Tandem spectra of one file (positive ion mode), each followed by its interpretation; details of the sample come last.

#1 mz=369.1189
TOP, >70%: m/z 147.0435 [C9H7O2+] / 177.0549 [C10H9O3+ (loss of C7H12O6)]
HIGH, 30-70%: m/z 127.0399 [C6H7O3+] / 207.0668 / 367.1387
MID, 10-30%: m/z 81.0346 / 85.0278 [C4H5O2+] / 105.0204 / 105.0318 / 109.0274 [C6H5O2+] / 119.0493 [C8H7O+] / 121.0667 / 145.0286 [C9H5O2+] / 175.0396 [C10H7O3+ (loss of C7H14O6)] / 189.1285 / 229.0914 / 231.0546 / 247.0941 / 263.1254 / 351.1116 / 369.1203 [precursor]
LOW, <10%: m/z 147.1217 / 148.0495 / 178.0590 / 207.1407 / 208.0637 / 213.0392 [C9H9O6+ (loss of C8H12O3)] / 367.2856
Annotation?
Tentatively 3-O-Feruloylquinic acid, COc1cc(C=CC(=O)OC2CC(O)(C(=O)O)CC(O)C2O)ccc1O or a related isomer (C17H20O9, [M+H]+). RT = 1.7 min

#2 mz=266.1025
TOP, >70%: m/z 130.0499 [C5H8NO3+ (loss of C8H8O2)]
HIGH, 30-70%: m/z 91.0536 [C7H7+ benzyl/tropylium] / 148.0611 [C5H10NO4+ (piece *NC(CCC(=O)O)C(=O)O)]
MID, 10-30%: m/z 84.0447 [C4H6NO+ (loss of C9H10O4)] / 102.0551 [C4H8NO2+ (loss of C9H8O3)] / 266.1020 [precursor]
LOW, <10%: m/z 85.0311 / 92.0571 / 131.0553 / 144.0584 / 145.1015 / 149.0636 / 161.0307 / 163.9998 / 202.0876 / 216.0778 / 220.0972 / 221.0976 / 248.0926 [C13H14NO4+ (loss of H2O)] / 249.1072 / 264.1335
What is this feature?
[M+H]+ of C13H15NO5, probably N-Phenylacetylglutamic acid, O=C(O)CCC(NC(=O)Cc1ccccc1)C(=O)O. RT = 1.9 min.
Structure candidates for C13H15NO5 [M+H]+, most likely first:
- N-Phenylacetylglutamic acid, O=C(O)CCC(NC(=O)Cc1ccccc1)C(=O)O 0.84
- not listed 0.16

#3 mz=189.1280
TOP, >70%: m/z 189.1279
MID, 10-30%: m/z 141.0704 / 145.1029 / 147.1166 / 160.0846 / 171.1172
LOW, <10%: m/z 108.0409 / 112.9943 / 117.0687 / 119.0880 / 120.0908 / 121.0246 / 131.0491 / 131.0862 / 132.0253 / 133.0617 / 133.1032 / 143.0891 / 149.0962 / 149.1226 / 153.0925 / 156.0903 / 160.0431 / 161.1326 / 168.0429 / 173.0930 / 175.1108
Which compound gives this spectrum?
Best ion formula, uncertain: C13H17O+. RT = 1.8 min

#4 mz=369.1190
TOP, >70%: m/z 147.0443 [C9H7O2+] / 177.0547 [C10H9O3+ (loss of C7H12O6)]
HIGH, 30-70%: m/z 207.0668
MID, 10-30%: m/z 105.0335 [C7H5O+] / 119.0477 / 127.0400 / 145.0291 [C9H5O2+] / 175.0401 / 178.0590
LOW, <10%: m/z 85.0283 / 91.0532 / 95.0125 / 97.0301 / 117.0320 / 148.0473 / 149.0579 / 176.0459 / 179.0657 / 191.1416 / 203.0814 / 208.0670 / 229.0853 / 271.0438 / 336.1177 / 351.1102 / 367.1332 / 367.1811 / 369.1187 [precursor]
Annotation?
Likely formula C17H20O9 ([M+H]+, ion C17H21O9+). A better scan would help confirm this. RT = 1.9 min

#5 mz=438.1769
TOP, >70%: m/z 204.0656 [C11H10NO3+]
HIGH, 30-70%: m/z 438.1766 [precursor]
MID, 10-30%: m/z 153.1280 [C10H17O+] / 202.0506 [C11H8NO3+] / 205.0692 / 258.1136
LOW, <10%: m/z 81.0689 / 85.0292 / 107.0851 / 121.0653 / 127.0407 / 135.1168 / 145.0476 / 151.0395 / 154.1305 / 171.1386 / 173.0641 / 188.0728 / 190.0857 / 192.0652 [C10H10NO3+] / 206.0737 / 218.0816 [C12H12NO3+] / 230.1172 / 245.1055 / 276.1286 / 278.1333 / 422.1358 / 436.1817
Identity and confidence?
Ion formula C21H28NO9+; adduct and structure open. A better scan would help confirm this. RT = 1.8 min

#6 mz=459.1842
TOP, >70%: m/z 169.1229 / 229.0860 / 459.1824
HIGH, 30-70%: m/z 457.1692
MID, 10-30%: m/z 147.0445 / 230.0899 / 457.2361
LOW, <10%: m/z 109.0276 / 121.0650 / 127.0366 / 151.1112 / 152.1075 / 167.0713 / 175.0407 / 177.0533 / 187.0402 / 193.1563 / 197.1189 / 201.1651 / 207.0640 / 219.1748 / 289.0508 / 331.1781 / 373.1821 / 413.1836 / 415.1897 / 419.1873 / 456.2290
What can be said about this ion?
By mass alone: 169.1229 C10H17O2+, 121.0650 C8H9O+. No confident formula. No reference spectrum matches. RT = 1.9 min

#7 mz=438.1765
TOP, >70%: m/z 153.1277 [C10H17O+]
HIGH, 30-70%: m/z 204.0653 [C11H10NO3+] / 438.1768 [precursor]
MID, 10-30%: m/z 154.1311 / 192.0645 [C10H10NO3+]
LOW, <10%: m/z 81.0724 / 85.0285 [C4H5O2+] / 105.0192 [C3H5O4+] / 107.0849 [C8H11+] / 109.1028 / 127.0408 / 133.1028 / 135.1155 / 141.0905 [C8H13O2+] / 145.0524 / 151.0391 [C8H7O3+] / 171.1390 / 177.0530 / 189.0505 / 189.1289 / 190.0851 / 202.0490 [C11H8NO3+] / 205.0716 / 218.0809 / 258.1105 / 259.1519 / 276.1225 [C15H18NO4+ (loss of C6H10O5)] / 394.1524
Annotation?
Likely formula C21H27NO9 ([M+H]+, ion C21H28NO9+). A better scan would help confirm this. RT = 1.8 min

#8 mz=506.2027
TOP, >70%: m/z 177.0546 [C10H9O3+]
HIGH, 30-70%: m/z 207.0650 [C11H11O4+] / 488.1947
MID, 10-30%: m/z 145.0285 [C9H5O2+] / 150.0916 [C9H12NO+] / 160.0762 [C10H10NO+] / 175.0381 [C10H7O3+] / 178.0581 / 259.0983 [C18H13NO+•] / 281.0800 [C17H13O4+] / 326.1408 / 503.2085 / 506.2021 [precursor]
LOW, <10%: m/z 117.0338 [C8H5O+] / 133.0495 [C5H9O4+] / 145.0618 / 147.0444 [C9H7O2+] / 151.0404 / 175.1488 [C13H19+] / 208.0677 / 229.0856 [C14H13O3+] / 251.0704 [C16H11O3+] / 299.0897 / 327.1422 / 339.1102 / 369.1195 / 489.1975 / 504.2068
Identity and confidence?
Likely formula C25H31NO10 ([M+H]+, ion C25H32NO10+). RT = 1.9 min

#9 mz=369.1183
TOP, >70%: m/z 147.0439 [C9H7O2+] / 177.0549 [C10H9O3+ (loss of C7H12O6)]
HIGH, 30-70%: m/z 207.0664
MID, 10-30%: m/z 119.0502 / 145.0279 [C9H5O2+] / 175.0387 [C10H7O3+ (loss of C7H14O6)] / 191.1449 / 367.1635 / 369.1204 [precursor]
LOW, <10%: m/z 85.0295 / 113.0234 / 117.0339 [C8H5O+] / 123.0452 / 141.0184 / 144.0998 / 148.0489 / 149.0574 / 151.0762 / 175.0860 / 178.0615 / 203.0806 / 208.0667 / 221.0945 / 227.0555 [C10H11O6+ (loss of C7H10O3)] / 231.0545 / 248.0889 / 271.0461 / 351.1042
Annotation?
Likely formula C17H20O9 ([M+H]+, ion C17H21O9+). A better scan would help confirm this. RT = 1.9 min

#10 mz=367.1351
TOP, >70%: m/z 147.0443 [C9H7O2+] / 367.1369 [precursor]
HIGH, 30-70%: m/z 207.0654 [C11H11O4+ (loss of C5H13NaO4)] / 263.1274 [C15H19O4+ (loss of CH5NaO4)]
MID, 10-30%: m/z 119.0500 [C8H7O+] / 127.0016 [C5H3O4+] / 145.0286 [C9H5O2+] / 148.0489 / 175.0389 [C10H7O3+ (loss of C6H17NaO5)] / 177.0547 [C10H9O3+ (loss of C6H15NaO5)] / 186.0566 / 203.0809 / 244.0978
LOW, <10%: m/z 127.0416 / 137.0611 / 175.0865 / 178.0594 / 187.1337 [C10H19O3+ (loss of C6H5NaO5)] / 208.0718 / 216.1037 / 226.0880 / 245.1014 / 264.1295 / 305.1395 / 349.1184 / 351.1251 / 365.0842 / 365.1388
What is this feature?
Likely formula C16H24O8 ([M+Na]+, ion C16H24NaO8+). RT = 1.8 min

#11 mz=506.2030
TOP, >70%: m/z 177.0552 [C10H9O3+] / 207.0664
HIGH, 30-70%: m/z 326.1388 [C19H20NO4+ (loss of C6H12O6)] / 488.1913 [C25H30NO9+ (loss of H2O)]
MID, 10-30%: m/z 145.0286 [C9H5O2+] / 150.0915 [C9H12NO+] / 175.0393 [C10H7O3+] / 259.0971 [C15H15O4+] / 281.0794 / 489.2022 / 506.2058 [precursor]
LOW, <10%: m/z 117.0338 [C8H5O+] / 119.0500 [C8H7O+] / 145.0667 / 151.0409 / 178.0572 / 206.1194 / 208.0705 / 245.1169 [C15H17O3+] / 251.0708 [C16H11O3+] / 260.0996 / 327.1419 / 339.1098 / 369.1196 / 370.1281 [C20H20NO6+ (loss of C5H12O4)] / 490.2020 / 503.2054 / 504.2210
Best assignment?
Likely formula C25H31NO10 ([M+H]+, ion C25H32NO10+). RT = 1.9 min

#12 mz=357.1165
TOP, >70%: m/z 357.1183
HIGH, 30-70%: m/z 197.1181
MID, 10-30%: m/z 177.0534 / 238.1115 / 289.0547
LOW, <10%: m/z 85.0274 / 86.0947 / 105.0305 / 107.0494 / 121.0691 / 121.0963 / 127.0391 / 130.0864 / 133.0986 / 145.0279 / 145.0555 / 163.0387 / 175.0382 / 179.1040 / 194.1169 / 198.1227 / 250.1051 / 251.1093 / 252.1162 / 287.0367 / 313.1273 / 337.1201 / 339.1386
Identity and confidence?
Precursor loses C5H8 to 289.0547, C6H12O6 to 177.0534. By mass alone: 130.0864 C6H12NO2+, 127.0391 C6H7O3+, 107.0494 C7H7O+. No confident formula. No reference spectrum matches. RT = 1.7 min

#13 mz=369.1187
TOP, >70%: m/z 147.0440 [C9H7O2+] / 177.0544 [C10H9O3+ (loss of C7H12O6)]
HIGH, 30-70%: m/z 207.0647 [C11H11O4+ (loss of C6H10O5)] / 367.1370
MID, 10-30%: m/z 119.0475 / 145.0282 [C9H5O2+] / 175.0372 / 189.1285 / 263.1263 / 369.1238
LOW, <10%: m/z 85.0282 [C4H5O2+] / 91.0561 / 97.0264 / 105.0192 / 119.0721 / 124.0393 / 127.0013 / 127.0386 [C6H7O3+] / 145.0497 [C6H9O4+] / 145.1016 [C11H13+] / 148.0484 / 175.0851 / 176.0433 / 203.0815 / 208.0695 / 249.1474 / 351.1070 [C17H19O8+ (loss of H2O)] / 367.2914
What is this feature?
Tentatively 3-O-Feruloylquinic acid, COc1cc(C=CC(=O)OC2CC(O)(C(=O)O)CC(O)C2O)ccc1O or a related isomer (C17H20O9, [M+H]+). RT = 1.8 min

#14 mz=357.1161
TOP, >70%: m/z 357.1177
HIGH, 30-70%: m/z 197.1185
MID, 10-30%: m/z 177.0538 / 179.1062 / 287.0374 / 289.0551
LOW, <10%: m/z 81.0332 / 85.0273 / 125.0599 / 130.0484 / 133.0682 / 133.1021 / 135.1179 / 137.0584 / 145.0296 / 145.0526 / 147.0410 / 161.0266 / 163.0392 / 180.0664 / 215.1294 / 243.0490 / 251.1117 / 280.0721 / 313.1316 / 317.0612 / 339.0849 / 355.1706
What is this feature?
By mass alone: 125.0599 C7H9O2+, 81.0332 C5H5O+. No confident formula. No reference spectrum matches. RT = 1.7 min

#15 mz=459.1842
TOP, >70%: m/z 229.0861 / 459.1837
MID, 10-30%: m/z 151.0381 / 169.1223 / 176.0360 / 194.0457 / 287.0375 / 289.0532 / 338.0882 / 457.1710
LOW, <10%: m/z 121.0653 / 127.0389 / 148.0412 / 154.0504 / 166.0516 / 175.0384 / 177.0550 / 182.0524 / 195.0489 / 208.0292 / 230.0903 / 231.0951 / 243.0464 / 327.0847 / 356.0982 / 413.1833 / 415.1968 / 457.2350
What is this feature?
By mass alone: 169.1223 C10H17O2+, 154.0504 C7H8NO3+, 127.0389 C6H7O3+, 121.0653 C8H9O+. No confident formula. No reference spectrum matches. RT = 1.8 min

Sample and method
Sample origin: Citrus sinensis
Acquired on: maXis 4G
Preparation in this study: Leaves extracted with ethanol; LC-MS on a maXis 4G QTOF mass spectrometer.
Sample metadata: material: leaf; method: maXis 4G LC-MS; extract: ethanol
Data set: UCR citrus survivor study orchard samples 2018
